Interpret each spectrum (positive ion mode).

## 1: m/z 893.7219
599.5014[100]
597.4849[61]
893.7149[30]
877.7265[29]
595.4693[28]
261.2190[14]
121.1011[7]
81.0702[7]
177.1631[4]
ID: By mass alone: 121.1011 C9H13+, 81.0702 C6H9+. No formula scored well. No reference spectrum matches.

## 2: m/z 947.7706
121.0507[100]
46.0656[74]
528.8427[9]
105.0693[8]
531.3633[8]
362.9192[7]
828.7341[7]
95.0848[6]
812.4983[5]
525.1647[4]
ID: By mass alone: 105.0693 C8H9+, 46.0656 C2H8N+. No formula scored well. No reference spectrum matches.

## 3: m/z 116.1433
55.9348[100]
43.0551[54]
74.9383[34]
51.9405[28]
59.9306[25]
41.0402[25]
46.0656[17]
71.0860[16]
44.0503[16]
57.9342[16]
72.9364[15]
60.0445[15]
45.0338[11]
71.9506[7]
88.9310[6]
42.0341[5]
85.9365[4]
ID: C7H18N+; most likely C7H17N as [M+H]+. No structure assigned. Much of the strong signal is not assigned to this ion.

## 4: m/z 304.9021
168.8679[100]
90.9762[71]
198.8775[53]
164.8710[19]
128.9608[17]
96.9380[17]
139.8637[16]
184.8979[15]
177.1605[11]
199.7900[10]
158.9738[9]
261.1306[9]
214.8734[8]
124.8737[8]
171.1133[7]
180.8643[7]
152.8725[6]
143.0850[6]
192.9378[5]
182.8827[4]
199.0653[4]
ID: Likely inorganic or metal-containing ion.

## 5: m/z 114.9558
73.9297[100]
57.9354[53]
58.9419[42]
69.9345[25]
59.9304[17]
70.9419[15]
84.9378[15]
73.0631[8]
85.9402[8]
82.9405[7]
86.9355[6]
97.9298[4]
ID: Likely inorganic or metal-containing ion.

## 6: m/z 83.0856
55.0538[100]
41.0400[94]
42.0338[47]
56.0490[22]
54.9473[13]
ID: The ion is C6H11+. This scan alone may not settle the call.

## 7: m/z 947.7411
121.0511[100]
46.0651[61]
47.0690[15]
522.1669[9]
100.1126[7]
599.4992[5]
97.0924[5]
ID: By mass alone: 100.1126 C6H14N+, 46.0651 C2H8N+. No formula scored well. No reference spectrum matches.

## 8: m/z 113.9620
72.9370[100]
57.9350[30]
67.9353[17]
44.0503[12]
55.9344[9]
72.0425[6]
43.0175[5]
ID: Likely inorganic or metal-containing ion.

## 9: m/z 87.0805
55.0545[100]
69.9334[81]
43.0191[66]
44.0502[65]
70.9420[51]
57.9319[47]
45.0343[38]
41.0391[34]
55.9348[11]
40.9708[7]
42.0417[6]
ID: The ion is C5H11O+. This scan alone may not settle the call. Much of the strong signal is not assigned to this ion.

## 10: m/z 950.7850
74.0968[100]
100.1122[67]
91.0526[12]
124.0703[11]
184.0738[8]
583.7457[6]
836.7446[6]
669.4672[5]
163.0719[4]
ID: By mass alone: 100.1122 C6H14N+, 74.0968 C4H12N+. No formula scored well. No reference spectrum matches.

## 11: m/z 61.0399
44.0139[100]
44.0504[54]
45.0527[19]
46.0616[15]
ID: Best ion formula, uncertain: CH5N2O+.
Annotated peaks: m/z 44.0139 CH2NO+ (NH3 lost)
Chance of each structure for CH4N2O [M+H]+: 0.45 Urea, NC(N)=O; 0.55 other

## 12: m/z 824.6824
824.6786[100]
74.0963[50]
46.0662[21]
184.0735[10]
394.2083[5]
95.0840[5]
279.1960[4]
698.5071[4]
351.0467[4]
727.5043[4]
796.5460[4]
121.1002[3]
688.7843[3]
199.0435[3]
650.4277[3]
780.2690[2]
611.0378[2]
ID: By mass alone: 74.0963 C4H12N+, 46.0662 C2H8N+. No formula scored well. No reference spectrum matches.

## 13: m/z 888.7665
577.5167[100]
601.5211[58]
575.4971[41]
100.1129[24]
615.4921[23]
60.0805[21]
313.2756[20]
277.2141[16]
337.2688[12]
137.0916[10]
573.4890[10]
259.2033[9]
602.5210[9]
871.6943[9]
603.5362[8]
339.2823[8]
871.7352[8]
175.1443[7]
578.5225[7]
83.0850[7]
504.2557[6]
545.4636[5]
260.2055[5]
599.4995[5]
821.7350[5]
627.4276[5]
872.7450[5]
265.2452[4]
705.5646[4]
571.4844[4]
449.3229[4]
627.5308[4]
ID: Best ion formula, uncertain: C55H102NO7+. Class: Glycerolipids.
Annotated peaks: m/z 83.0850 C6H11+; m/z 259.2033 C18H27O+; m/z 277.2141 C18H29O2+; m/z 573.4890 C37H65O4+; m/z 577.5167 C37H69O4+; m/z 599.4995 C39H67O4+; m/z 601.5211 C39H69O4+; m/z 603.5362 C39H71O4+; m/z 615.4921 C39H67O5+; m/z 627.5308 C41H71O4+; m/z 705.5646 C43H77O7+; m/z 871.7352 C55H99O7+ (NH3 lost)

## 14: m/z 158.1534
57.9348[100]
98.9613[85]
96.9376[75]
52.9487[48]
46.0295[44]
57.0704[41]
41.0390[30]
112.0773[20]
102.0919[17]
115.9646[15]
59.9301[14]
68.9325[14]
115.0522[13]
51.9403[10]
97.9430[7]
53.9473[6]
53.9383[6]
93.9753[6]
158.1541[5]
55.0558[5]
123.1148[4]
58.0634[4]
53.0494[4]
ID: Best ion formula, uncertain: C9H20NO+. The call may need more than this one scan. Much of the strong signal is not assigned to this ion.

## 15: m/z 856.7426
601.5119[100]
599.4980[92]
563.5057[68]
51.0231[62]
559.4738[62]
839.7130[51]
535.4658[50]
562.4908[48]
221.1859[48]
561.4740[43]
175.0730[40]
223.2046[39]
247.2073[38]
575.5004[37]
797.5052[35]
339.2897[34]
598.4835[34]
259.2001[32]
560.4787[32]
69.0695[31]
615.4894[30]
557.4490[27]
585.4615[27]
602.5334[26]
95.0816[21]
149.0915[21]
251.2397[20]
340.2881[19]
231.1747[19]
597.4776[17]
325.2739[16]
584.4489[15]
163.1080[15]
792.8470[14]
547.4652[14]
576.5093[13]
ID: Best ion formula, uncertain: C54H98NO6+. Class: Glycerolipids.
Annotated peaks: m/z 51.0231 C4H3+; m/z 69.0695 C5H9+; m/z 223.2046 C15H27O+; m/z 231.1747 C16H23O+; m/z 325.2739 C20H37O3+; m/z 339.2897 C21H39O3+; m/z 559.4738 C36H63O4+; m/z 575.5004 C37H67O4+; m/z 598.4835 C38H64NO4+; m/z 599.4980 C39H67O4+; m/z 602.5334 C35H72NO6+; m/z 839.7130 C54H95O6+ (NH3 lost)

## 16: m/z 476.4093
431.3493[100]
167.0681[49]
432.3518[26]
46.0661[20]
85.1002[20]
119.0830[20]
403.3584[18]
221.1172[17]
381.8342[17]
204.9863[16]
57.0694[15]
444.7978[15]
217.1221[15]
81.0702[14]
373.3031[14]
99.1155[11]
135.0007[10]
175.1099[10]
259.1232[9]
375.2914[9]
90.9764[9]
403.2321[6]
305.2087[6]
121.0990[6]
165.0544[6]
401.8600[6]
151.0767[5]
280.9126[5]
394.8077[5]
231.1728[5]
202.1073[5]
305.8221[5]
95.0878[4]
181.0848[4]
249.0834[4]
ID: Best ion formula, uncertain: C30H54NO3+.
Annotated peaks: m/z 46.0661 C2H8N+; m/z 57.0694 C4H9+; m/z 81.0702 C6H9+; m/z 85.1002 C6H13+; m/z 99.1155 C7H15+; m/z 165.0544 C9H9O3+; m/z 175.1099 C12H15O+; m/z 181.0848 C10H13O3+; m/z 217.1221 C14H17O2+; m/z 221.1172 C13H17O3+; m/z 231.1728 C16H23O+; m/z 305.2087 C19H29O3+; m/z 375.2914 C24H39O3+; m/z 403.3584 C27H47O2+ (C3H7NO lost); m/z 431.3493 C28H47O3+ (C2H7N lost)

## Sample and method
Organism or sample type: Homo sapiens
Acquired on: 6545 Q-TOF LC/MS
Project: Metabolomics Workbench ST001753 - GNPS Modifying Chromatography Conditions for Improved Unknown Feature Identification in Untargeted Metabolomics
